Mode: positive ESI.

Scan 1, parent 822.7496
(549.5070,100); (551.4928,68); (523.4959,46); (577.5394,39); (805.7373,9); (579.5386,8) C37H71O4+
(521.4761,8); (552.1699,4)
Ion formula probably C51H100NO6+. Elutes at 4109 s.

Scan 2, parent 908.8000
(580.5734,100) C41H74N+; (649.5399,94); (626.5664,87) C38H76NO5+; (891.7307,56); (579.5740,49) C38H75O3+; (625.5793,45) C39H77O5+
(652.5933,43) C44H78NO2+; (648.5272,30); (624.6036,29) C43H78NO+; (890.7774,29); (282.9758,28); (651.5822,27) C41H79O5+
(311.2702,26) C23H35+; (650.6201,24) C45H80NO+; (627.5613,21) C42H75O3+; (312.3054,20); (286.9504,13); (623.5837,12)
Ion formula probably C59H106NO5+. This scan alone may not settle the call. Elutes at 4112 s.

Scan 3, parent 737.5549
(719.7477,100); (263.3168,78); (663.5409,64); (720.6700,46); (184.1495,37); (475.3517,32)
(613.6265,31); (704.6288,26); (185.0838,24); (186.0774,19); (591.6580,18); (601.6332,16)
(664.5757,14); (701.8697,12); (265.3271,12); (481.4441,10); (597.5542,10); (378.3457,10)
Ion formula probably C42H78N2O6P+. This scan alone may not settle the call. Much of the strong signal is not assigned to this ion. Elutes at 4113 s.

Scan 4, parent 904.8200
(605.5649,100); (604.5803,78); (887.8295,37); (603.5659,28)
Ion formula probably C57H108NO6+. Likely class: Glycerolipids. What was isolated is the M+2 isotope of that ion. Elutes at 4117 s.

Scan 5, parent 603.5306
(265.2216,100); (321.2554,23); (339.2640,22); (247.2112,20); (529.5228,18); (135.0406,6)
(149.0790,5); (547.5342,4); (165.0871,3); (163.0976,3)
Ion formula probably C39H71O4+. This scan alone may not settle the call. Elutes at 4123 s.

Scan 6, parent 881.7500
(599.5073,100) C39H67O4+; (625.5204,49) C39H70NaO4+; (600.4969,23); (626.5145,13); (577.5297,10) C39H70NaO+; (603.5562,5) C36H75O6+
(578.5096,3); (624.5369,3); (581.5453,3)
Ion C55H102NaO6+, likely [M+Na]+ of C55H102O6; structure open. This scan alone may not settle the call. Elutes at 4134 s.

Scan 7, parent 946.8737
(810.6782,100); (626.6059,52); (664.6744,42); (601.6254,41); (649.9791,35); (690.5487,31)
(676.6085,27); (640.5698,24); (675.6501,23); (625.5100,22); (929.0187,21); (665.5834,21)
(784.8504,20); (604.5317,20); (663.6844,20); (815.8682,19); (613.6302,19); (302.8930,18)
Ion formula probably C60H116NO6+. Elutes at 4135 s.

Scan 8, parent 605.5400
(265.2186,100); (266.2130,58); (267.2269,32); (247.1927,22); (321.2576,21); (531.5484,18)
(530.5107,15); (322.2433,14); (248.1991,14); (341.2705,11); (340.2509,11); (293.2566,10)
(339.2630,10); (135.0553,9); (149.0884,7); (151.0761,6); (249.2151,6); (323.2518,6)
Ion formula probably C39H73O4+. This scan alone may not settle the call. Elutes at 4141 s.

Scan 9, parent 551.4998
(239.1636,100) C14H23O3+; (495.2749,56); (221.1777,12); (137.0766,10); (123.0684,9); (151.1026,6)
(239.7803,6); (267.2390,5); (211.1497,5) C16H19+; (165.1845,5); (125.0725,4)
Composition C35H67O4+; not identified further. This scan alone may not settle the call. Elutes at 4147 s.

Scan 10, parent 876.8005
(577.5519,100) C38H73O3+; (603.5520,45) C36H75O6+; (859.7901,13); (605.5768,10); (575.6364,9); (578.1827,5)
Ion formula probably C55H106NO6+. Elutes at 4151 s.

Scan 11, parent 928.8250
(911.8354,100); (629.5572,50); (627.5694,31) C42H75O3+; (605.5842,25) C40H77O3+; (655.5953,17) C44H79O3+; (603.5647,15) C40H75O3+
(893.8517,14); (601.5636,12); (577.5671,11) C42H73+; (631.5884,9) C38H79O6+; (912.4603,4); (581.6169,3)
(580.5611,3)
Composition C59H110NO6+; not identified further. This scan alone may not settle the call. Elutes at 4159 s.

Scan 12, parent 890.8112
(591.5605,100); (603.5649,39) C40H75O3+; (577.5613,25); (617.5648,19) C37H77O6+; (873.7962,18) C56H105O6+; (563.5141,6)
(890.8242,5); (592.2585,3); (605.5878,3)
Ion formula probably C56H108NO6+. Elutes at 4161 s.

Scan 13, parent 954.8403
(937.8493,100); (655.5953,30) C44H79O3+; (577.5284,18) C41H69O+; (681.6193,16) C46H81O3+; (605.5851,9) C40H77O3+; (653.5742,8) C40H77O6+
(603.5577,8) C36H75O6+; (919.8345,7); (627.5286,6) C41H71O4+; (631.5690,5) C41H75O4+; (606.5654,4) C42H72NO+; (607.5695,3)
Composition C61H112NO6+; not identified further. Likely class: Glycerolipids. This scan alone may not settle the call. Elutes at 4168 s.

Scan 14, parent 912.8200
(628.5592,100); (894.8163,94) C55H108NO7+; (895.8159,66); (652.6329,60); (627.5663,55); (656.5451,29) C38H74NO7+
(630.6805,26); (282.9877,18); (606.6813,16); (814.8333,15); (554.5937,11); (629.6845,11)
(591.6047,11) C40H79O2+; (605.5293,10) C35H73O7+; (631.6496,9); (651.5846,9) C41H79O5+; (565.5980,9); (655.6453,8)
Tentatively the lipid HexCer 49:0;O2 (C55H109NO8, [M+H]+). Elutes at 4170 s.

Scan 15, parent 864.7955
(565.5436,100); (577.5506,90) C38H73O3+; (591.5443,84); (563.5291,19); (847.8322,14); (605.5760,12)
(593.5601,5); (551.5275,5); (592.1498,4); (537.5018,3); (549.5244,3)
Ion formula probably C54H106NO6+. This scan alone may not settle the call. Elutes at 4171 s.

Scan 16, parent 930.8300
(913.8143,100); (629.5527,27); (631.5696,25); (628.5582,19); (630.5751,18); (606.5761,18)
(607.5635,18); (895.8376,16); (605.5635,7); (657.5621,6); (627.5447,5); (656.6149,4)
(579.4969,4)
Ion formula probably C59H110NO6+. What was isolated is the M+2 isotope of that ion. Elutes at 4172 s.

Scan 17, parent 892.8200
(593.5656,100); (592.5790,93); (875.8494,46); (591.5760,42); (579.5536,42); (578.5581,41)
(619.5810,40); (605.5742,35); (618.6027,29); (604.5875,25); (607.5990,20) C40H79O3+; (606.5740,18) C39H76NO3+
(577.5975,15); (590.5675,15); (892.8267,8) C56H110NO6+ (precursor); (564.5511,8); (603.6024,7) C41H79O2+; (565.5330,7)
Ion formula probably C56H110NO6+. This scan alone may not settle the call. Elutes at 4176 s.

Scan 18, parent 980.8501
(963.8373,100) C63H111O6+; (681.5813,23) C45H77O4+; (631.5717,19); (635.6127,18) C45H79O+; (634.5872,16) C44H76NO+; (653.5679,15) C40H77O6+
(679.5808,7) C42H79O6+; (707.6783,7); (633.6221,7) C42H81O3+; (603.5535,6); (605.5377,5); (945.8657,5)
(577.5359,5) C41H69O+
Ion formula probably C63H114NO6+. Elutes at 4179 s.

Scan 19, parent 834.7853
(817.8074,100); (563.5549,96); (561.5453,86); (535.5262,73); (589.5843,51) C40H77O2+; (549.5140,28)
(184.0334,20); (578.5832,12) C38H76NO2+; (577.5435,12); (552.5864,9); (575.6022,8); (816.8726,6)
(776.6993,5); (775.6185,5); (747.5873,5); (551.5090,4)
Ion formula probably C53H104NO5+. Elutes at 4182 s.

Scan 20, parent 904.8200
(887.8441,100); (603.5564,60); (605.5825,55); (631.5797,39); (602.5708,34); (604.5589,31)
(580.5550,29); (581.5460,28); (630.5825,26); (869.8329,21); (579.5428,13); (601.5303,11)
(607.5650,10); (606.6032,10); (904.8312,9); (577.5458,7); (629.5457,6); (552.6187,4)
Ion formula probably C57H108NO6+. What was isolated is the M+2 isotope of that ion. Elutes at 4184 s.

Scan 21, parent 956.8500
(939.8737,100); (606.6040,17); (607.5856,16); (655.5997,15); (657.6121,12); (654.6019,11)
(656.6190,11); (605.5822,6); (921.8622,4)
Ion formula probably C61H112NO6+. What was isolated is the M+2 isotope of that ion. Elutes at 4185 s.

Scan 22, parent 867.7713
(537.5352,100) C39H69+; (611.5468,53); (625.5250,19); (627.5198,16); (313.2148,15) C21H29O2+; (593.5795,9) C39H77O3+
(594.5623,8); (849.8051,7); (538.2964,5); (579.5475,5) C41H71O+; (566.6125,5); (567.5580,5)
(639.6069,5) C44H79O2+; (580.6297,4); (369.3138,4) C26H41O+; (592.6747,4); (565.5145,4); (850.8096,3)
Ion formula probably C57H103O5+. This scan alone may not settle the call. Elutes at 4186 s.

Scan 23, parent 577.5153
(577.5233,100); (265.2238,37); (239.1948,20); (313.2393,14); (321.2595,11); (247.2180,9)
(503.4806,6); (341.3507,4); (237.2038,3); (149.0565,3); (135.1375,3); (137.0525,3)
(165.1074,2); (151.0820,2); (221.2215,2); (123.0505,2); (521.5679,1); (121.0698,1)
Ion formula probably C37H69O4+. This scan alone may not settle the call. Elutes at 4189 s.

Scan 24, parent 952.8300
(607.5920,100); (935.8403,35); (651.5648,26) C44H75O3+; (311.2104,7); (605.5882,5) C40H77O3+; (679.5922,3)
(653.5837,3)
Ion formula probably C61H110NO6+. This scan alone may not settle the call. Elutes at 4190 s.

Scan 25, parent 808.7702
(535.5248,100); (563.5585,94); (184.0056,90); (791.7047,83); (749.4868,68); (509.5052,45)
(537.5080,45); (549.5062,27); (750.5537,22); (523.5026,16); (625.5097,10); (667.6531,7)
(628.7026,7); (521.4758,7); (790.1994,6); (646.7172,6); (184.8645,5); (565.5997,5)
Composition C51H102NO5+; not identified further. This scan alone may not settle the call. Elutes at 4198 s.

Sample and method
Species: Homo sapiens
Acquired on: LTQ Orbitrap Velos
Preparation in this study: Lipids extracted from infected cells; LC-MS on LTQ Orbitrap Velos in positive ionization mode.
Run details: time: 12 h post-infection; dose: MOI 5; material: cells; strain: 2B4; treatment: mock infection; method: lipidomics, positive ionization, LTQ Orbitrap Velos
Project: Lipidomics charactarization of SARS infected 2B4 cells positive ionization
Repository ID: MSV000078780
